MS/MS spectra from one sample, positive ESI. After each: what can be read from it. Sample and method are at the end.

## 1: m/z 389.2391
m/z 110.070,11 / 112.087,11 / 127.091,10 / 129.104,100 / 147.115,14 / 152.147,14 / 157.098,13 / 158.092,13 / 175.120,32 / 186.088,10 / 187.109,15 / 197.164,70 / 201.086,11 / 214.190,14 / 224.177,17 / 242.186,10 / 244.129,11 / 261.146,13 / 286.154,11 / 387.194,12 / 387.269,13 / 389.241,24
Likely formula C17H32N4O6 ([M+H]+, ion C17H33N4O6+). Likely class: Polypeptides. Observed at 74 s.
Annotated peaks: 110.070 = C5H8N3+; 112.087 = C5H10N3+; 158.092 = C6H12N3O2+; 187.109 = C11H13N3+•; 197.164 = C11H21N2O+; 201.086 = C8H13N2O4+; 214.190 = C11H24N3O+; 242.186 = C12H24N3O2+; 244.129 = C10H18N3O4+; 286.154 = C16H20N3O2+; 389.241 = C17H33N4O6+ (precursor)

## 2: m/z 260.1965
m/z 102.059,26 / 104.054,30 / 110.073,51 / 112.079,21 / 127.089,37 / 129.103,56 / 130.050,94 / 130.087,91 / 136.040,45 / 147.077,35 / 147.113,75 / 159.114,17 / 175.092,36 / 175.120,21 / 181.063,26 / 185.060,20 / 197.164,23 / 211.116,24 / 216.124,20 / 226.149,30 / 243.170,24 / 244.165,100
Best ion formula, uncertain: C12H26N3O3+. This scan alone may not settle the call. Observed at 75 s.

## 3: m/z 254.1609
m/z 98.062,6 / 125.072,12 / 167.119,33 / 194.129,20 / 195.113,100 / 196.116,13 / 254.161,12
[M+H]+ of C11H19N5O2; a weak lead is Verpacamide A, NC(N)=NCCCC1NC(=O)C2CCCN2C1=O or something close to it. Likely class: Carboxylic acids and derivatives. This scan alone may not settle the call. Observed at 76 s.
Annotated peaks: 194.129 = C10H16N3O+; 195.113 = C10H15N2O2+; 254.161 = C11H20N5O2+ (precursor)
Chance of each structure for C11H19N5O2 [M+H]+: Verpacamide A, NC(N)=NCCCC1NC(=O)C2CCCN2C1=O: 0.62; other: 0.38

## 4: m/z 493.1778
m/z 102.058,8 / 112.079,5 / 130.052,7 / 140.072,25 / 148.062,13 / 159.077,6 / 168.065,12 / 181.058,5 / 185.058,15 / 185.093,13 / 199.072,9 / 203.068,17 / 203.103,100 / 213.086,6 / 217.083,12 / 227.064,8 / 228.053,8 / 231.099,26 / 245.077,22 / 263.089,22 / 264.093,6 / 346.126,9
Likely formula C18H28N4O12 ([M+H]+, ion C18H29N4O12+). Likely class: Polypeptides. Observed at 83 s.
Annotated peaks: 148.062 = C8H8N2O+•; 168.065 = C8H10NO3+; 185.058 = C10H7N3O+•; 185.093 = C11H11N3+•; 199.072 = C8H11N2O4+; 203.068 = C10H9N3O2+•; 203.103 = C8H15N2O4+; 213.086 = C9H13N2O4+; 217.083 = C11H11N3O2+•; 227.064 = C9H11N2O5+; 231.099 = C12H13N3O2+•; 245.077 = C9H13N2O6+
Chance of each structure for C18H28N4O12 [M+H]+: CC(O)C(N)C(=O)NC(CCC(=O)O)C(=O)NC(CC(=O)O)C(=O)NC(CCC(=O)O)C(=O)O (in silico): 0.12; other: 0.88

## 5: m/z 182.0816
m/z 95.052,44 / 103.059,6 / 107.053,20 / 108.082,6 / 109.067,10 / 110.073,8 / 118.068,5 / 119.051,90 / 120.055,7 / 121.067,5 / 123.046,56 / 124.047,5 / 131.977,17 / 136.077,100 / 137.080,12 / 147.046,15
Precursor loses H2O + NH3 to 147.046, CH2O2 to 136.077. No confident formula. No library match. Observed at 87 s.

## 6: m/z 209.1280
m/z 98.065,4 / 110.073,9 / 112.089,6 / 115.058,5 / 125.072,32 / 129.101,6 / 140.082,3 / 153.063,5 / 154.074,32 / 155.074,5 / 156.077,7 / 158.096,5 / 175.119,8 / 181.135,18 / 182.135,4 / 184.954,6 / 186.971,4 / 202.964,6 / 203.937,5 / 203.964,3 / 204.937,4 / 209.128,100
Best ion formula, uncertain: C11H17N2O2+. This scan alone may not settle the call. Observed at 94 s.

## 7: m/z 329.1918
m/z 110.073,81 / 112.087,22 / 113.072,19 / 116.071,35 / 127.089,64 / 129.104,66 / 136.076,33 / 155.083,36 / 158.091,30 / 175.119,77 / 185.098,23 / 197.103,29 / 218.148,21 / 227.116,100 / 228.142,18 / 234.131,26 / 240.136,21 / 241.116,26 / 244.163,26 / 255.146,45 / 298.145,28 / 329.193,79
Best ion formula, uncertain: C13H25N6O4+. This scan alone may not settle the call. Observed at 95 s.
Annotated peaks: 112.087 = C5H10N3+; 116.071 = C5H10NO2+; 136.076 = C8H10NO+; 175.119 = C6H15N4O2+; 197.103 = C8H13N4O2+; 329.193 = C13H25N6O4+ (precursor)

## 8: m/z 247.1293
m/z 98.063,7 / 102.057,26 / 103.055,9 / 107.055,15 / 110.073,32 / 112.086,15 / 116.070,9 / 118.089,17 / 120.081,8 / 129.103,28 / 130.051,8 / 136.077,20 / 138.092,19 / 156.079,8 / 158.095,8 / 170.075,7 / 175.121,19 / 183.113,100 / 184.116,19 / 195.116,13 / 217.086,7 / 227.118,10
Precursor loses CH2O2 + H2O to 183.113. Small ions: 138.092 C8H12NO+, 116.070 C5H10NO2+, 112.086 C5H10N3+. Ranked ion formulas (unconfirmed): C10H19N2O5+ 0.11. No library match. Observed at 96 s.

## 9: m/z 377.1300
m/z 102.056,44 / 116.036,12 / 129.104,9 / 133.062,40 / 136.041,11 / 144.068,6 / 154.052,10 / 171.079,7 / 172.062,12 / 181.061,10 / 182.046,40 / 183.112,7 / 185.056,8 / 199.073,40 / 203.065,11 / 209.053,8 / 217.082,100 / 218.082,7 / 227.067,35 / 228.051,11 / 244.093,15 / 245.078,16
[M+H]+ of C13H20N4O9; a weak lead is Asp-Glu-Asn, NC(=O)CC(NC(=O)C(CCC(=O)O)NC(=O)C(N)CC(=O)O)C(=O)O or something close to it. Observed at 102 s.
Annotated peaks: 116.036 = C7H4N2+•; 133.062 = C7H7N3+•; 154.052 = C10H6N2+•; 172.062 = C10H8N2O+•; 181.061 = C8H9N2O3+; 182.046 = C11H6N2O+•; 183.112 = C9H15N2O2+; 199.073 = C11H9N3O+•; 203.065 = C7H11N2O5+; 217.082 = C8H13N2O5+; 218.082 = C12H12NO3+; 227.067 = C12H9N3O2+•; 228.051 = C9H10NO6+; 244.093 = C9H14N3O5+; 245.078 = C12H11N3O3+•
Chance of each structure for C13H20N4O9 [M+H]+: Asp-Glu-Asn, NC(=O)CC(NC(=O)C(CCC(=O)O)NC(=O)C(N)CC(=O)O)C(=O)O: 0.64; other: 0.36

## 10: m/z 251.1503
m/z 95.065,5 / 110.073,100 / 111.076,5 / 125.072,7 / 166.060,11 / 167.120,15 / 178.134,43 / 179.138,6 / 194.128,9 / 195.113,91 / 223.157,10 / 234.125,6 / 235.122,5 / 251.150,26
Likely formula C12H18N4O2 ([M+H]+, ion C12H19N4O2+). Likely class: Carboxylic acids and derivatives. Observed at 104 s.
Annotated peaks: 125.072 = C6H9N2O+; 166.060 = C7H8N3O2+; 178.134 = C10H16N3+; 194.128 = C10H16N3O+; 195.113 = C10H15N2O2+; 251.150 = C12H19N4O2+ (precursor)
Chance of each structure for C12H18N4O2 [M+H]+: Cyclo(histidyl-leucyl), CC(C)CC1NC(=O)C(Cc2cnc[nH]2)NC1=O: 0.37; other: 0.63

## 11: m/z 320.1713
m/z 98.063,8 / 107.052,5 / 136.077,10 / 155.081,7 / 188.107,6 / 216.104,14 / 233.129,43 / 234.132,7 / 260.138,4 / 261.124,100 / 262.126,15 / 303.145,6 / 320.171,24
[M+H]+ of C15H21N5O3; a weak lead is N=C(N)NCCCC1NC(=O)C(Cc2ccc(O)cc2)NC1=O or something close to it. Observed at 105 s.
Annotated peaks: 155.081 = C7H11N2O2+; 188.107 = C12H14NO+; 233.129 = C13H17N2O2+; 260.138 = C14H18N3O2+; 261.124 = C14H17N2O3+; 303.145 = C15H19N4O3+; 320.171 = C15H22N5O3+ (precursor)
Chance of each structure for C15H21N5O3 [M+H]+: N=C(N)NCCCC1NC(=O)C(Cc2ccc(O)cc2)NC1=O: 0.67; other: 0.33

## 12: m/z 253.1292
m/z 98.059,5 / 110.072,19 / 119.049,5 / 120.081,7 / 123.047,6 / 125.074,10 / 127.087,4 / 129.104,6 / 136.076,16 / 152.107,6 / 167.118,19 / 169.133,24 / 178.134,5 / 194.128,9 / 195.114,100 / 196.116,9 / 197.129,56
Best ion formula, uncertain: C11H17N4O3+. Observed at 107 s.

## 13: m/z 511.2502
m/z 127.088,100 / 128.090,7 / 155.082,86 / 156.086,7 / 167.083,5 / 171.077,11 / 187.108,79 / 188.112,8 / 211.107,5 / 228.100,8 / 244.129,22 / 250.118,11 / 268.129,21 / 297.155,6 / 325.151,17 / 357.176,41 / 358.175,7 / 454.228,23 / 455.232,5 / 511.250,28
Composition C22H35N6O8+; not identified further. Likely class: Polypeptides. Observed at 110 s.
Annotated peaks: 171.077 = C7H11N2O3+; 187.108 = C8H15N2O3+; 211.107 = C10H15N2O3+; 228.100 = C14H14NO2+; 244.129 = C10H18N3O4+; 250.118 = C12H16N3O3+; 268.129 = C12H18N3O4+; 297.155 = C13H21N4O4+; 325.151 = C14H21N4O5+; 357.176 = C15H25N4O6+; 358.175 = C19H24N3O4+; 454.228 = C20H32N5O7+; 511.250 = C22H35N6O8+ (precursor)

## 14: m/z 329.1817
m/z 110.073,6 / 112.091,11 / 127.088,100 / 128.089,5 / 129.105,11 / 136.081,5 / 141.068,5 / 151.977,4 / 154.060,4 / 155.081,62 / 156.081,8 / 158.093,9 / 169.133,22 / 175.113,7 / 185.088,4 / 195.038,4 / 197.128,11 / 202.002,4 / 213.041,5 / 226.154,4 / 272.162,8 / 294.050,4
Best ion formula, uncertain: C14H25N4O5+. This scan alone may not settle the call. Much of the strong signal is not assigned to this ion. Observed at 111 s.

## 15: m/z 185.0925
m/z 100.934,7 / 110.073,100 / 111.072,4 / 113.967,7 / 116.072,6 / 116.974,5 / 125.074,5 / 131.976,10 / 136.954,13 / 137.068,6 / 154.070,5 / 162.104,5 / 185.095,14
Composition C8H13N2O3+; not identified further. This scan alone may not settle the call. Observed at 113 s.

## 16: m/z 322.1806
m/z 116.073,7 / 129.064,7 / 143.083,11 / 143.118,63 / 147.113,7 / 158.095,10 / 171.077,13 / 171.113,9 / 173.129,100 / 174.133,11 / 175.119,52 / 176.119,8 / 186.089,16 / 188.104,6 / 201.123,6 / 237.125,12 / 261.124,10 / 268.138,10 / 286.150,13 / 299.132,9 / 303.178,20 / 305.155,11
Precursor loses NH3 to 305.155. Small ions: 143.118 C7H15N2O+. No confident formula. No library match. Observed at 117 s.

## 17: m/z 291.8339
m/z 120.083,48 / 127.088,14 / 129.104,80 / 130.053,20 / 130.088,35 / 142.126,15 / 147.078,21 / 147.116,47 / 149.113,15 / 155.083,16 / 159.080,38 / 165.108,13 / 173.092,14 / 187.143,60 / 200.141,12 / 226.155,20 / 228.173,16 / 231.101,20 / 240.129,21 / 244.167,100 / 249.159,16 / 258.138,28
No confident formula. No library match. Observed at 117 s.

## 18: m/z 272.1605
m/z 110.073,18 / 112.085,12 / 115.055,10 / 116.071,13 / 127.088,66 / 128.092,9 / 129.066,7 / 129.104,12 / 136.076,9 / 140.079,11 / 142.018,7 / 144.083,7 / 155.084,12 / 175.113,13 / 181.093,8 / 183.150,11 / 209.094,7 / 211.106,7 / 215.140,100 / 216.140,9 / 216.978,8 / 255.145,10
Best ion formula, uncertain: C12H22N3O4+. This scan alone may not settle the call. Observed at 118 s.

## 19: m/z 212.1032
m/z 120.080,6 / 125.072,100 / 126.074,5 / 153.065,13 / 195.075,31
Best ion formula, uncertain: C9H14N3O3+. This ion alone may not settle the call. Observed at 118 s.

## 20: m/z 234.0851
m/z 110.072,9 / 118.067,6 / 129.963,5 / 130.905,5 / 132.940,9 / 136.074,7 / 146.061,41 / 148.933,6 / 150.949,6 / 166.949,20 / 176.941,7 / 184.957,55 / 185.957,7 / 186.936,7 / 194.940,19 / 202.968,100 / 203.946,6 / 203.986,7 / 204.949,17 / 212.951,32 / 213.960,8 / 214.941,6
Reads as inorganic or metal-containing ion. Observed at 118 s.

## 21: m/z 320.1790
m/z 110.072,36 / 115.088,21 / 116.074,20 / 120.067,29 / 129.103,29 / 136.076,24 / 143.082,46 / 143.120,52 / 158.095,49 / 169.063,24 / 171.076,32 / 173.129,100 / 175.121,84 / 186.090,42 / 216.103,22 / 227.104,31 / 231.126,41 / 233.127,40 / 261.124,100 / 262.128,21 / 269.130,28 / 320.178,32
Small ions: 136.076 C8H10NO+, 129.103 C6H13N2O+. Commonly read as 136.076 (tyrosine immonium), though other structures fit. No confident formula. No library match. Observed at 120 s.

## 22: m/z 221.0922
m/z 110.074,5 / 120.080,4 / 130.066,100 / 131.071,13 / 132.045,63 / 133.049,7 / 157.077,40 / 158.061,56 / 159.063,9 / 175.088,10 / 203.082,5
Composition C11H13N2O3+; not identified further. This scan alone may not settle the call. Observed at 121 s.

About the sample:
Source: Cutibacterium acnes
Acquired on: maXis
Preparation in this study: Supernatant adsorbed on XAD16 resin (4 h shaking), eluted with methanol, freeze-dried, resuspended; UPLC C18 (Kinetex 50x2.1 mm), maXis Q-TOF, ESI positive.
Material: culture supernatant XAD16 extract
Strain: KPA171202
Method: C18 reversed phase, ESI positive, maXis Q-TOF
Treatment: monoculture
Medium: BHI liquid medium
Setting: anaerobic culture
Title: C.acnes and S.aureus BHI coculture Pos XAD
